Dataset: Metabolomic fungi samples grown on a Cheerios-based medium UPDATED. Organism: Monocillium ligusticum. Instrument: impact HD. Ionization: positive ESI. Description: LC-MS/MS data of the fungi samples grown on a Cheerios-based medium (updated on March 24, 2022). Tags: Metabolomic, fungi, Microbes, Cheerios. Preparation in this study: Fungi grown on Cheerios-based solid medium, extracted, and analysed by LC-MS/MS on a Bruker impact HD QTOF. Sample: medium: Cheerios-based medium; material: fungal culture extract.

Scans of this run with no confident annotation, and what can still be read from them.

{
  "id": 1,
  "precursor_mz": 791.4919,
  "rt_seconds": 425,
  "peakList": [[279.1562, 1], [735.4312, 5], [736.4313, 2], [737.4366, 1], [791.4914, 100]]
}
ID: Tentative composition C42H72NaO12+. This scan alone may not settle the call.

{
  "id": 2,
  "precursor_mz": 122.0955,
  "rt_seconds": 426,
  "peakList": [[77.0386, 10, "C6H5+"], [79.0539, 19, "C6H7+"], [80.0496, 2, "C5H6N+"], [81.0680, 5], [95.0489, 5], [105.0444, 9], [106.0641, 35, "C7H8N+"], [107.0720, 18, "C7H9N+•"], [120.0799, 15], [122.0951, 100, "C8H12N+ (precursor)"]]
}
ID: Ion C8H12N+, likely [M+H]+ of C8H11N; structure open.
Structure candidates for C8H11N [M+H]+, most likely first: 2,4,6-Trimethylpyridine, Cc1cc(C)nc(C)c1 (0.21); 3,5-Xylidine, Cc1cc(C)cc(N)c1 (0.04); 2,3-Xylidine, Cc1cccc(N)c1C (0.03); 2,4-Dimethylaniline, Cc1ccc(N)c(C)c1 (0.03); something else (0.69)

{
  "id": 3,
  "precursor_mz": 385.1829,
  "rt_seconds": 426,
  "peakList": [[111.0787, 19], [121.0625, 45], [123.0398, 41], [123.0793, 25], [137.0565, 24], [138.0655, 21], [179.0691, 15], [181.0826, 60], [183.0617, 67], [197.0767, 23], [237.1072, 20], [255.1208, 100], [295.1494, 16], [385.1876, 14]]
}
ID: By mass alone: 138.0655 C6H8N3O+. Ranked ion formulas (unconfirmed): C15H25N6O6+ (100% of fragment height). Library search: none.

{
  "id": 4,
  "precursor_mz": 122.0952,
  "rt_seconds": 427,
  "peakList": [[67.0541, 2, "C5H7+"], [77.0390, 3, "C6H5+"], [79.0539, 13, "C6H7+"], [80.0514, 3], [81.0687, 3, "C6H9+"], [92.0487, 6, "C6H6N+"], [95.0466, 4], [105.0423, 9], [106.0647, 25, "C7H8N+"], [107.0714, 26, "C7H9N+•"], [120.0792, 10], [122.0955, 100, "C8H12N+ (precursor)"]]
}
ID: Ion C8H12N+, likely [M+H]+ of C8H11N; structure open.
Structure candidates for C8H11N [M+H]+, most likely first: 2,4,6-Trimethylpyridine, Cc1cc(C)nc(C)c1 (0.21); 3,5-Xylidine, Cc1cc(C)cc(N)c1 (0.04); 2,3-Xylidine, Cc1cccc(N)c1C (0.03); 2,4-Dimethylaniline, Cc1ccc(N)c(C)c1 (0.03); something else (0.69)

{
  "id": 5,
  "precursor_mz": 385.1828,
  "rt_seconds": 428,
  "peakList": [[121.0604, 26], [123.0413, 59], [123.0798, 26], [137.0553, 33], [179.1025, 14, "C9H16NaO2+"], [181.0829, 29, "C8H14NaO3+"], [183.0618, 57, "C7H12NaO4+"], [195.0971, 23], [197.0778, 18, "C8H14NaO4+"], [209.0803, 14, "C11H13O4+"], [223.0950, 15], [225.0702, 13], [237.1097, 19, "C11H18NaO4+"], [255.1205, 100, "C13H19O5+"]]
}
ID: Tentative composition C17H30NaO8+.

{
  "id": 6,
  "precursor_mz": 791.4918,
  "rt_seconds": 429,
  "peakList": [[123.0396, 1], [661.3536, 1, "C34H54NaO11+"], [735.4277, 4, "C38H64NaO12+"], [736.4340, 2], [788.5266, 1], [789.5291, 1], [791.4918, 100, "C42H72NaO12+ (precursor)"]]
}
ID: Tentative composition C42H72NaO12+. This scan alone may not settle the call.

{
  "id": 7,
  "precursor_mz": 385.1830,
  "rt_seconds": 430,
  "peakList": [[121.0612, 14, "C6H10NaO+"], [123.0404, 37], [123.0782, 15], [137.0565, 17, "C6H10NaO2+"], [138.0653, 13], [139.0743, 11, "C8H11O2+"], [163.0705, 13], [164.0805, 11], [181.0834, 26, "C8H14NaO3+"], [183.0624, 49, "C7H12NaO4+"], [195.0977, 15, "C9H16NaO3+"], [197.0774, 14, "C8H14NaO4+"], [253.1079, 11], [255.1210, 100, "C13H19O5+"]]
}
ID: Tentative composition C17H30NaO8+.

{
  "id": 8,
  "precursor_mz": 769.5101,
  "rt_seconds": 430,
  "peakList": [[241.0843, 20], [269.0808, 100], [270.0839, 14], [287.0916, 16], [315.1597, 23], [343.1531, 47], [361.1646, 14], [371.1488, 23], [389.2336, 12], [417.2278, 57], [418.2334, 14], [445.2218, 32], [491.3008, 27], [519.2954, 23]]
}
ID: Tentative composition C42H73O12+. Another ion of the same compound would help confirm this.

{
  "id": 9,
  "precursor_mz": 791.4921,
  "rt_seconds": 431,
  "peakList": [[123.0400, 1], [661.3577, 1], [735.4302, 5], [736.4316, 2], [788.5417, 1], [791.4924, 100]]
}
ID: Tentative composition C42H72NaO12+. This scan alone may not settle the call.

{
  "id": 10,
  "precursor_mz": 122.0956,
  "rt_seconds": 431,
  "peakList": [[65.0384, 1, "C5H5+"], [66.0461, 1], [77.0394, 3], [79.0542, 16, "C6H7+"], [80.0527, 2], [81.0679, 1], [92.0492, 1, "C6H6N+"], [95.0496, 2], [105.0445, 4], [106.0646, 19, "C7H8N+"], [107.0724, 17, "C7H9N+•"], [108.0746, 2], [120.0798, 10], [122.0956, 100, "C8H12N+ (precursor)"]]
}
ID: Ion C8H12N+, likely [M+H]+ of C8H11N; structure open.
Structure candidates for C8H11N [M+H]+, most likely first: 2,4,6-Trimethylpyridine, Cc1cc(C)nc(C)c1 (0.21); 3,5-Xylidine, Cc1cc(C)cc(N)c1 (0.04); 2,3-Xylidine, Cc1cccc(N)c1C (0.03); 2,4-Dimethylaniline, Cc1ccc(N)c(C)c1 (0.03); something else (0.69)

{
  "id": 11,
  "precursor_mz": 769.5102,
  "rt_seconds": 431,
  "peakList": [[137.0557, 16], [181.0847, 21, "C10H13O3+"], [241.0860, 20, "C15H13O3+"], [269.0804, 100, "C16H13O4+"], [270.0849, 17], [287.0898, 18, "C16H15O5+"], [315.1585, 17, "C19H23O4+"], [343.1542, 52, "C20H23O5+"], [371.1487, 24, "C21H23O6+"], [417.2271, 54, "C24H33O6+"], [445.2234, 23], [491.3028, 16], [766.5139, 23], [767.4707, 69]]
}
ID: Tentative composition C42H73O12+. Another ion of the same compound would help confirm this.

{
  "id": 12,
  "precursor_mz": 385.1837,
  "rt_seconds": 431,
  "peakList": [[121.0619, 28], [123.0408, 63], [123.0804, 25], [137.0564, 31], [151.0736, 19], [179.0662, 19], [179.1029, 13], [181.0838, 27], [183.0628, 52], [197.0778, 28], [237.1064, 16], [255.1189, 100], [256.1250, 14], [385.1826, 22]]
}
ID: No formula scored well. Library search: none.

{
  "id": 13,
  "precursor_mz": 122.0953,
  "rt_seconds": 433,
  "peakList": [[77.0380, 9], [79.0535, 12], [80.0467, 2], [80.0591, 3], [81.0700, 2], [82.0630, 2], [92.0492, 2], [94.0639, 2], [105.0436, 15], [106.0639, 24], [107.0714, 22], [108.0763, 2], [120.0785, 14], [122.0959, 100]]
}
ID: Precursor loses C2H7N to 77.0380. By mass alone: 106.0639 C7H8N+, 94.0639 C6H8N+, 92.0492 C6H6N+, 81.0700 C6H9+, 79.0535 C6H7+, 77.0380 C6H5+. No formula scored well. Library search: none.

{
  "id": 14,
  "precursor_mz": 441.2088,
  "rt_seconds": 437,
  "peakList": [[121.0620, 38, "C6H10NaO+"], [121.1003, 29, "C9H13+"], [122.0957, 30], [123.0414, 100], [137.0565, 32, "C6H10NaO2+"], [149.0942, 69], [181.0811, 55], [183.0625, 45, "C7H12NaO4+"], [197.0757, 26], [209.0779, 39, "C9H14NaO4+"], [223.0911, 27], [237.1110, 41, "C13H17O4+"], [255.1194, 52, "C11H20NaO5+"], [439.3763, 44]]
}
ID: Ion C20H34NaO9+, likely [M+Na]+ of C20H34O9; structure open. This scan alone may not settle the call.

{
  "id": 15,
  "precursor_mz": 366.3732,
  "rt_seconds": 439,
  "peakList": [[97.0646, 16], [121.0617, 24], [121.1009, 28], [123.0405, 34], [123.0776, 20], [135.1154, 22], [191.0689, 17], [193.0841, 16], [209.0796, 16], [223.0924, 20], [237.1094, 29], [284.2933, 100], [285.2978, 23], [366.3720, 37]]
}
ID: Tentative composition C24H48NO+.
